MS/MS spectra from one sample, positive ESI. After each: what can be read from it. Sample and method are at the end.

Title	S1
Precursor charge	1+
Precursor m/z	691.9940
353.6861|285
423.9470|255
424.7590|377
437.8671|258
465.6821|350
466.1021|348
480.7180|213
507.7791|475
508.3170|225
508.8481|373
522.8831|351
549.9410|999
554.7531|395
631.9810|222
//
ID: Likely inorganic or metal-containing ion. Eluted at 33.0 min.

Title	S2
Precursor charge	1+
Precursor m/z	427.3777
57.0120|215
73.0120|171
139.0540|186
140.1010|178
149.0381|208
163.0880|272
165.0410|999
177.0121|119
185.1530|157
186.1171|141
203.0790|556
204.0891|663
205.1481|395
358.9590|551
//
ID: Ion formula C26H51O4+; adduct and structure open. A better scan would help confirm this. Much of the strong signal is not assigned to this ion. Eluted at 33.0 min.

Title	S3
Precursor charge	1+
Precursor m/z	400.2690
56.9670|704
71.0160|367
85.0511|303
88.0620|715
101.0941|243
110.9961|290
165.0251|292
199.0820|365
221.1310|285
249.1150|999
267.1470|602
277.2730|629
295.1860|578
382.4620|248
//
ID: Tentative composition C21H38NO6+. A better scan would help confirm this. Much of the strong signal is not assigned to this ion. Eluted at 33.0 min.

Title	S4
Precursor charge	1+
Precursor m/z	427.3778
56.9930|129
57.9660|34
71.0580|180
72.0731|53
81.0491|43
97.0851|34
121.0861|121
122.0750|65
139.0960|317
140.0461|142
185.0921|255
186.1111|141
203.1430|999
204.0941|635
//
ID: Ion formula C26H51O4+; adduct and structure open. A better scan would help confirm this. Eluted at 33.0 min.

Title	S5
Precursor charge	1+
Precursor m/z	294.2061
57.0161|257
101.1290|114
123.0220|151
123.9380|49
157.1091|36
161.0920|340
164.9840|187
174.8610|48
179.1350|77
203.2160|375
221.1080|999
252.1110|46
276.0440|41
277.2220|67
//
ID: Tentative composition C17H28NO3+. A better scan would help confirm this. Much of the strong signal is not assigned to this ion. Eluted at 33.0 min.

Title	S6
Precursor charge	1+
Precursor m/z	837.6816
86.0231|99 C3H4NO2+
146.9261|37
184.0621|999
184.9720|153
654.7761|82
655.7080|162
656.6720|515
779.6461|75
780.6290|536
//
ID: Probably SM 42:1;O2, C47H95N2O6P, as [M+Na]+. A better scan would help confirm this. Eluted at 33.0 min.

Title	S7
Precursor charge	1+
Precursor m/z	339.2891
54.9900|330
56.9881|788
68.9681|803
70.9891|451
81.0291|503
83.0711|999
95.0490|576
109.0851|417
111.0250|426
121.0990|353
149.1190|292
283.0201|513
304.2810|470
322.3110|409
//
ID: Tentative composition C21H39O3+. May be an in-source fragment. Much of the strong signal is not assigned to this ion. Eluted at 33.0 min.

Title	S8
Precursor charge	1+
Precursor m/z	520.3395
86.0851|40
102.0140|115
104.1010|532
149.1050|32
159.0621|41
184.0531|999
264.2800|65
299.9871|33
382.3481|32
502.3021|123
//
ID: Ion formula C26H51NO7P+; adduct and structure open. A better scan would help confirm this. Eluted at 33.0 min.

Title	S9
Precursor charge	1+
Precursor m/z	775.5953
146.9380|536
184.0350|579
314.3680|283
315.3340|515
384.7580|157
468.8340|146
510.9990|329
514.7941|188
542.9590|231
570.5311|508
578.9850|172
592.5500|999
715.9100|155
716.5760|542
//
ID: Probably PC 34:2, C42H80NO8P, as [M+NH4]+. Eluted at 33.0 min.

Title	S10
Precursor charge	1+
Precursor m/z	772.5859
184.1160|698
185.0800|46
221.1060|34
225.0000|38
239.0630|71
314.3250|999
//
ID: Tentative composition C43H83NO8P+. Much of the strong signal is not assigned to this ion. Eluted at 33.0 min.

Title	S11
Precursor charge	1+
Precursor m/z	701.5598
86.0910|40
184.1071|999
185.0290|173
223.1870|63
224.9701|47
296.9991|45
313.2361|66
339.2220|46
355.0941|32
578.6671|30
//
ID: Tentative composition C39H78N2O6P+. A better scan would help confirm this. Much of the strong signal is not assigned to this ion. Eluted at 33.0 min.

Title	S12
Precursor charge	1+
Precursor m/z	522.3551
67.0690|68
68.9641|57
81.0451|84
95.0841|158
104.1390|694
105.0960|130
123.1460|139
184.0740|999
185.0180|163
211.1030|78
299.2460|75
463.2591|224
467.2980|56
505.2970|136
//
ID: Tentative composition C26H53NO7P+. Much of the strong signal is not assigned to this ion. Eluted at 33.0 min.

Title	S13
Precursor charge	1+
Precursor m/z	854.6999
86.1010|154
146.9080|56
184.0310|999
185.0320|136
186.0620|73
539.2590|31
651.5780|71
673.6010|306
797.6370|192 C47H90O7P+ loss of C3H7N
//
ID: A weak lead: PC 42:1, C50H98NO8P, [M+H-H2O]+. Eluted at 33.0 min.

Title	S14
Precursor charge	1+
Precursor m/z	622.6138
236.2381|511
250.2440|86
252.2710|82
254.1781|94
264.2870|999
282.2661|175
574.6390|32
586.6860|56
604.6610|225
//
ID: Tentative composition C40H80NO3+. Much of the strong signal is not assigned to this ion. Eluted at 33.0 min.

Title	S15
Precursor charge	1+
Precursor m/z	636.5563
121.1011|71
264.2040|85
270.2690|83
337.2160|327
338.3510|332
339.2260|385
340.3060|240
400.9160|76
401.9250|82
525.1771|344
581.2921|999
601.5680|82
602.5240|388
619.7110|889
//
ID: Tentative composition C39H74NO5+. Much of the strong signal is not assigned to this ion. Eluted at 33.0 min.

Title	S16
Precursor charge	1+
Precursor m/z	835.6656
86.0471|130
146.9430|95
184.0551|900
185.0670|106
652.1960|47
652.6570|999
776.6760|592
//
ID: Ion formula C47H93N2NaO6P+; adduct and structure open. A better scan would help confirm this. Eluted at 33.0 min.

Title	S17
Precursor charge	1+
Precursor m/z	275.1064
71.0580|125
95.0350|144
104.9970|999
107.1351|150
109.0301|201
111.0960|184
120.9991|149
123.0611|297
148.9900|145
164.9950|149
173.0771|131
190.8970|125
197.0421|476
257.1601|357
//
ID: Unassigned. Eluted at 33.0 min.

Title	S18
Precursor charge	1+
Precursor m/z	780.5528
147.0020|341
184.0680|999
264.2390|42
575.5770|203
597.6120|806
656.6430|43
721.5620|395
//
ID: Ion formula C44H79NO8P+; adduct and structure open. Much of the strong signal is not assigned to this ion. Eluted at 33.0 min.

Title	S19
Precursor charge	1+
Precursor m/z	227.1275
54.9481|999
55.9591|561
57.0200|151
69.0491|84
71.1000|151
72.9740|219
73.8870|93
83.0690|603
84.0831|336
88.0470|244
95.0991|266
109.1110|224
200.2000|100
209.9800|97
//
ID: Ion formula C12H19O4+; adduct and structure open. A better scan would help confirm this. Much of the strong signal is not assigned to this ion. Eluted at 33.0 min.

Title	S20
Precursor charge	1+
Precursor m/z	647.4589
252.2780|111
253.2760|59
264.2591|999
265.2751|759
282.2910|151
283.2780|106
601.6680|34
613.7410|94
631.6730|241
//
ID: Tentative composition C42H64O3P+. A better scan would help confirm this. Much of the strong signal is not assigned to this ion. Eluted at 33.0 min.

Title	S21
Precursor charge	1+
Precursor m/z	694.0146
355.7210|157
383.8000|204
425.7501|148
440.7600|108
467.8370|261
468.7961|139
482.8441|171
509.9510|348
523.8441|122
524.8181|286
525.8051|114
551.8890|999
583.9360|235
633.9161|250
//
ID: Likely inorganic or metal-containing ion. Eluted at 33.0 min.

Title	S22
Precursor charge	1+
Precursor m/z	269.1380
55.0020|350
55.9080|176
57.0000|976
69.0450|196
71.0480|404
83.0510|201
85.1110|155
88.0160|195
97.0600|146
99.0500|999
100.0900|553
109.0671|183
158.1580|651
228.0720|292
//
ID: No annotation. Eluted at 33.0 min.

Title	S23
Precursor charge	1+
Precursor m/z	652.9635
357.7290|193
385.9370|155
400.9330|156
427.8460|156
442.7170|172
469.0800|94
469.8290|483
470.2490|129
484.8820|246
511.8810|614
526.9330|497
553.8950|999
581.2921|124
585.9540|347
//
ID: Likely inorganic or metal-containing ion. Eluted at 33.0 min.

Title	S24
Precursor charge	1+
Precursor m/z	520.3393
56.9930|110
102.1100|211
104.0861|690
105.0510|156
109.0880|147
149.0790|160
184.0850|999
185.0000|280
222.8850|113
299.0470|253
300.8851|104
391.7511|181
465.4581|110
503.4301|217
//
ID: Ion formula C26H51NO7P+; adduct and structure open. A better scan would help confirm this. Much of the strong signal is not assigned to this ion. Eluted at 33.0 min.

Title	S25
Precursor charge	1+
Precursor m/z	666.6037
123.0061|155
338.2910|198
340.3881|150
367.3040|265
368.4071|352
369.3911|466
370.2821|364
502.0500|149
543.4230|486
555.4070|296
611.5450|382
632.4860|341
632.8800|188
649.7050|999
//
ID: Tentative composition C41H80NO5+. Much of the strong signal is not assigned to this ion. Eluted at 33.0 min.

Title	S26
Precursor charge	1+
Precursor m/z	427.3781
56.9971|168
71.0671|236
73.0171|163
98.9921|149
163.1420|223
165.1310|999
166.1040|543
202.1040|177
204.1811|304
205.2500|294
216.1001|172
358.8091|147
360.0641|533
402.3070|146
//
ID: Ion formula C26H51O4+; adduct and structure open. A better scan would help confirm this. Much of the strong signal is not assigned to this ion. Eluted at 33.0 min.

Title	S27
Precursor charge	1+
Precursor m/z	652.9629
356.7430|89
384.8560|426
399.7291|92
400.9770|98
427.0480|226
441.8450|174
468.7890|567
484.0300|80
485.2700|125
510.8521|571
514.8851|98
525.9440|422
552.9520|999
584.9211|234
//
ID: Likely inorganic or metal-containing ion. Eluted at 33.0 min.

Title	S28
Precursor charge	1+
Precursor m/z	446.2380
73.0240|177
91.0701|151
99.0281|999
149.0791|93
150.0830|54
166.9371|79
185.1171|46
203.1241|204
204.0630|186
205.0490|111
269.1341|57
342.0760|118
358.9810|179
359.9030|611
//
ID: Tentative composition C21H36NO9+. A better scan would help confirm this. Much of the strong signal is not assigned to this ion. Eluted at 33.0 min.

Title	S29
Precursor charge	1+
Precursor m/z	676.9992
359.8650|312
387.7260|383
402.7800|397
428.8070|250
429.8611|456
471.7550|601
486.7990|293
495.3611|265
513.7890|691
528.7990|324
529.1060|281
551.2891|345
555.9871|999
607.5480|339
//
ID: Likely inorganic or metal-containing ion. Eluted at 33.0 min.

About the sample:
Organism or sample type: Homo sapiens
Instrument: Orbitrap Eclipse
Study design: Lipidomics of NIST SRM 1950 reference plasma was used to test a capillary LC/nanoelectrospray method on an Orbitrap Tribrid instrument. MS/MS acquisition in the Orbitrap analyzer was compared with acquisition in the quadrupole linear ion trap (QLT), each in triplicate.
This injection: method: MS/MS in quadrupole linear ion trap; material: plasma (NIST SRM 1950 reference material)
Project: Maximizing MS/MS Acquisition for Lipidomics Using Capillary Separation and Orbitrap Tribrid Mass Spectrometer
